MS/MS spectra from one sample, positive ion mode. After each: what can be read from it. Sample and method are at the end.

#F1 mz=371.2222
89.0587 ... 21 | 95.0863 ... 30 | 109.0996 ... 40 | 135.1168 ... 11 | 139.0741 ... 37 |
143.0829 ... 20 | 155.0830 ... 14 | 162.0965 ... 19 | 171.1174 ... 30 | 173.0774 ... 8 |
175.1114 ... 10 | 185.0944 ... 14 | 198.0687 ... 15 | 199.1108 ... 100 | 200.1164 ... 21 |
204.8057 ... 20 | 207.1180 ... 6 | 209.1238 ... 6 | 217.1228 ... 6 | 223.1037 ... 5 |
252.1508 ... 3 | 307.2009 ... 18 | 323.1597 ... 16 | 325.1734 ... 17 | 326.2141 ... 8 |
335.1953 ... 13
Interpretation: Tentative composition C23H31O4+. RT 5.3 min.

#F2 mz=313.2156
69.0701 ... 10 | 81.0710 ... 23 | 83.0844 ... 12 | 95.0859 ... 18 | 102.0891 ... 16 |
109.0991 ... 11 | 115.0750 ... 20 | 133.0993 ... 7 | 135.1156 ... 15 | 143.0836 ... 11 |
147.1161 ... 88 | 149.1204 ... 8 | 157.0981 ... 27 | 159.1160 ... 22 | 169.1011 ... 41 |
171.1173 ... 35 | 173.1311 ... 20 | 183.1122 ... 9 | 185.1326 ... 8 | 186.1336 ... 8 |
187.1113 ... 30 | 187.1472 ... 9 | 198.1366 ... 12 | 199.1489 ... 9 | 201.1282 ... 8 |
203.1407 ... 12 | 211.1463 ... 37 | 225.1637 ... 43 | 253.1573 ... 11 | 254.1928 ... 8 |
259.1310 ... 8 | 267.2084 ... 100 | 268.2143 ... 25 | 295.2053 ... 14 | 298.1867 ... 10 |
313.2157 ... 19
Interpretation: The ion is C21H29O2+. Class: Prenol lipids. (p = 1.00). RT 5.3 min.
Peaks:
69.0701 C5H9+
83.0844 C6H11+
95.0859 C7H11+
115.0750 C6H11O2+
147.1161 C11H15+
159.1160 C12H15+
169.1011 C13H13+
171.1173 C13H15+
185.1326 C14H17+
187.1113 C13H15O+
187.1472 C14H19+
199.1489 C15H19+
201.1282 C14H17O+
225.1637 C17H21+ loss of C4H8O2
253.1573 C18H21O+ loss of C3H8O
295.2053 C21H27O+ loss of H2O
313.2157 precursor

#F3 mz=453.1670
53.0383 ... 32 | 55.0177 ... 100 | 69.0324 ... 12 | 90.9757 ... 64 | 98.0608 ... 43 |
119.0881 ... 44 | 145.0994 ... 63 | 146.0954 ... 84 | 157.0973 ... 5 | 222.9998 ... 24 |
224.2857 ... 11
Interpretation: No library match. No confident formula. Fragments with one fitting formula: 146.0954 C10H12N+, 98.0608 C5H8NO+, 55.0177 C3H3O+, 53.0383 C4H5+. RT 5.2 min.

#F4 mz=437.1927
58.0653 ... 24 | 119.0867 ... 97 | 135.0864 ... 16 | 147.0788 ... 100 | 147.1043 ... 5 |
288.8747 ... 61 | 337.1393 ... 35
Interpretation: Tentative composition C24H30NaO6+. A better scan would help confirm this. RT 5.2 min.

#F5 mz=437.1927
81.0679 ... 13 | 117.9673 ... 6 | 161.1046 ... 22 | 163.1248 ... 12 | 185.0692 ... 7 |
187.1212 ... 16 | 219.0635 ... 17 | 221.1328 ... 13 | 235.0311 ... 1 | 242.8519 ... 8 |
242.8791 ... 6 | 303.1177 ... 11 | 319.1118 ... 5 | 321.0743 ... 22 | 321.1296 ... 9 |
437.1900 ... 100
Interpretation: Tentative composition C24H30NaO6+. A better scan would help confirm this. RT 5.3 min.

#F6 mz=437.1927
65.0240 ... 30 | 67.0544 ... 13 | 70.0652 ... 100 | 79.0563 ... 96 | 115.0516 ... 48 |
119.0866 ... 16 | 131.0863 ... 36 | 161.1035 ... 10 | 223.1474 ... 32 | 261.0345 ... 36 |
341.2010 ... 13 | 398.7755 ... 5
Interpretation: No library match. No confident formula. Fragments with one fitting formula: 131.0863 C10H11+, 70.0652 C4H8N+, 67.0544 C5H7+. Often a marker: 70.0652 (proline immonium); isomers are possible. RT 5.2 min.

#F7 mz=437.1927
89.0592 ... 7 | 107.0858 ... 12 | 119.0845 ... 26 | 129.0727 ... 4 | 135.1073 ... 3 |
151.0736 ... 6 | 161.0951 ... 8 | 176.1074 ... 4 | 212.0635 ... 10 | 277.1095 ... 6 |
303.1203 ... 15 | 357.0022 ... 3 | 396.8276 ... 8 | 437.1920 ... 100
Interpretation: Tentative composition C24H30NaO6+. (p = 0.68). RT 5.2 min.
Structure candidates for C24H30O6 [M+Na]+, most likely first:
0.14 Dimethyldibenzylidene sorbitol, Cc1ccc(C2OC3COC(c4ccc(C)c(C)c4)OC3C(C(O)CO)O2)cc1C
0.05 CCc1ccc(C2OC3COC(c4ccc(CC)cc4)OC3C(C(O)CO)O2)cc1
0.81 not listed
Peaks:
107.0858 C8H11+
119.0845 C9H11+
151.0736 C7H12NaO2+
161.0951 C11H13O+
303.1203 C15H20NaO5+
437.1920 precursor

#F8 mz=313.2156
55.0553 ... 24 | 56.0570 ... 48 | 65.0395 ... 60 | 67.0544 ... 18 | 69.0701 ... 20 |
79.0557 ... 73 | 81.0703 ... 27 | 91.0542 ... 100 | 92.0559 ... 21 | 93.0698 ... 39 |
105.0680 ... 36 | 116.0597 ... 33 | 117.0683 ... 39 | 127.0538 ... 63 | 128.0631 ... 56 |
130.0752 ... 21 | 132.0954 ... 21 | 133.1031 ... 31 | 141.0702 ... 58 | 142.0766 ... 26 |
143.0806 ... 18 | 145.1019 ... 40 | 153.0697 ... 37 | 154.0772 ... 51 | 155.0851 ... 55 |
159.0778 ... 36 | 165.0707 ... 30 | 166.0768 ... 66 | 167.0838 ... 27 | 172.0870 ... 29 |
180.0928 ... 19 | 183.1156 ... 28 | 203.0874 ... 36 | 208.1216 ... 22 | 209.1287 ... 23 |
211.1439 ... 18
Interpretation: Ion C21H29O2+, likely [M+H]+ of C21H28O2; structure open. Class: Steroids and steroid derivatives. (p = 0.74). RT 5.3 min.
Structure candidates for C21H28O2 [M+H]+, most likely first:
0.05 C#CC1(O)CCC2(C)C(=CCC3C4CCC(=O)C4(C)CCC32)C1
0.05 C#CC1CC2(C)C(=CCC3C4CCC(=O)C4(C)CCC32)CC1O
0.04 C#CCC12CCC(O)CC1=CCC1C3CCC(=O)C3(C)CCC12
0.03 C#CC1=C2CC(O)CCC2(C)C2CCC3(C)C(=O)CCC3C2C1
0.83 not listed
Peaks:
65.0395 C5H5+
67.0544 C5H7+
69.0701 C5H9+
81.0703 C6H9+
91.0542 C7H7+
93.0698 C7H9+
127.0538 C10H7+
141.0702 C11H9+
142.0766 C11H10+•
145.1019 C11H13+
153.0697 C12H9+
154.0772 C12H10+•
155.0851 C12H11+
165.0707 C13H9+
166.0768 C13H10+•
172.0870 C12H12O+•
180.0928 C14H12+•
183.1156 C14H15+

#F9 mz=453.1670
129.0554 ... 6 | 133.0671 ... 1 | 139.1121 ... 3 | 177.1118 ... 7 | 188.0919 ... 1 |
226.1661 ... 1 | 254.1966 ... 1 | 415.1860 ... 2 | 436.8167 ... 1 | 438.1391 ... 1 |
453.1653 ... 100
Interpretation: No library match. No confident formula. Fragments with one fitting formula: 139.1121 C9H15O+, 129.0554 C6H9O3+. RT 5.2 min.

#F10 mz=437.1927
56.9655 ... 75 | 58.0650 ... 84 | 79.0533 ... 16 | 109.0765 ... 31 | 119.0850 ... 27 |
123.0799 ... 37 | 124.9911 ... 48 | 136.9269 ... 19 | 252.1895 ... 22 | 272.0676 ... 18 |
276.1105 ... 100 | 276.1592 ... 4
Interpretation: Tentative composition C24H30NaO6+. A better scan would help confirm this. Some main peaks are unassigned, so the spectrum may be mixed. RT 5.2 min.

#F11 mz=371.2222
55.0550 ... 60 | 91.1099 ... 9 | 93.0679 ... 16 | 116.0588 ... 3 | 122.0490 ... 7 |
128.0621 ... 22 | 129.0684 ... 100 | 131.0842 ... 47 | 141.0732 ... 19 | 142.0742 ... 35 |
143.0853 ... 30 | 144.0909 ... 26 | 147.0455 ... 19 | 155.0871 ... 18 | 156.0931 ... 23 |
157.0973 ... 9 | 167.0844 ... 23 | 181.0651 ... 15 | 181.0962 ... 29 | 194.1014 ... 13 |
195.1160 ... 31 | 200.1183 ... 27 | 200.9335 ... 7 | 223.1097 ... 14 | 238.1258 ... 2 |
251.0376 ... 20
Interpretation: Tentative composition C23H31O4+. RT 5.3 min.

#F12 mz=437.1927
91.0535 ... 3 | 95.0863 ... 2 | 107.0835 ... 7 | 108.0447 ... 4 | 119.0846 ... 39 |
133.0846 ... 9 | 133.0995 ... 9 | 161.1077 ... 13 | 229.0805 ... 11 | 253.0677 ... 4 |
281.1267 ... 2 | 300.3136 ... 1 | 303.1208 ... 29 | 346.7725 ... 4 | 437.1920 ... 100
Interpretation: Tentative composition C24H30NaO6+. A better scan would help confirm this. (p = 0.76). RT 5.2 min.
Structure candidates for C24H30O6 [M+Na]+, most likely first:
0.11 Dimethyldibenzylidene sorbitol, Cc1ccc(C2OC3COC(c4ccc(C)c(C)c4)OC3C(C(O)CO)O2)cc1C
0.05 CCc1ccc(C2OC3COC(c4ccc(CC)cc4)OC3C(C(O)CO)O2)cc1
0.84 not listed
Peaks:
91.0535 C7H7+
95.0863 C7H11+
119.0846 C9H11+
253.0677 C10H14NaO6+
437.1920 precursor

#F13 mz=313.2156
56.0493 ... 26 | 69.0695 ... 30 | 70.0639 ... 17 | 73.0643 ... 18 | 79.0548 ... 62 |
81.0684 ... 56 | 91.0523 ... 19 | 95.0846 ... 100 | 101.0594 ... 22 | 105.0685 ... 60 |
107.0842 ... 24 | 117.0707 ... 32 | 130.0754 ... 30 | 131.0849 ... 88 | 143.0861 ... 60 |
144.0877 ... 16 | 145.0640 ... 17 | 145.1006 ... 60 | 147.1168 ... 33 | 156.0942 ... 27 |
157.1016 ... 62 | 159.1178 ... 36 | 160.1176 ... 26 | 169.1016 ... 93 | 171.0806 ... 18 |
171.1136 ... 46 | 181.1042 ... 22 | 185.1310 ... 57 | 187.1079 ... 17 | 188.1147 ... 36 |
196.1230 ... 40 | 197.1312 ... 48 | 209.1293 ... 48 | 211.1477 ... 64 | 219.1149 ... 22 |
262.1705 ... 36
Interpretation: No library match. No confident formula. Fragments with one fitting formula: 169.1016 C13H13+, 157.1016 C12H13+, 147.1168 C11H15+, 145.1006 C11H13+, 143.0861 C11H11+, 131.0849 C10H11+, 117.0707 C9H9+, 95.0846 C7H11+, 79.0548 C6H7+, 69.0695 C5H9+, 56.0493 C3H6N+. RT 5.3 min.

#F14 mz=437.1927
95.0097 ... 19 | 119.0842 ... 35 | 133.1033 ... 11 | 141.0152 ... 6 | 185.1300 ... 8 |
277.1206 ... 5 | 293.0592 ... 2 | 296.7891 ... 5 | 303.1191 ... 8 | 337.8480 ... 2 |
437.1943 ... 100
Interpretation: Tentative composition C24H30NaO6+. A better scan would help confirm this. RT 5.2 min.

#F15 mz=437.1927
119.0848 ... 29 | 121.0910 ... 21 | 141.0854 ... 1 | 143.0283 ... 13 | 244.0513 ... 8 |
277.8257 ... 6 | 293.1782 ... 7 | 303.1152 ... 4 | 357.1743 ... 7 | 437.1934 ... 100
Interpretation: Tentative composition C24H30NaO6+. A better scan would help confirm this. RT 5.2 min.

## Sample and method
Organism: Tolypocladium inflatum
Acquired on: 6545 Q-TOF LC/MS
Preparation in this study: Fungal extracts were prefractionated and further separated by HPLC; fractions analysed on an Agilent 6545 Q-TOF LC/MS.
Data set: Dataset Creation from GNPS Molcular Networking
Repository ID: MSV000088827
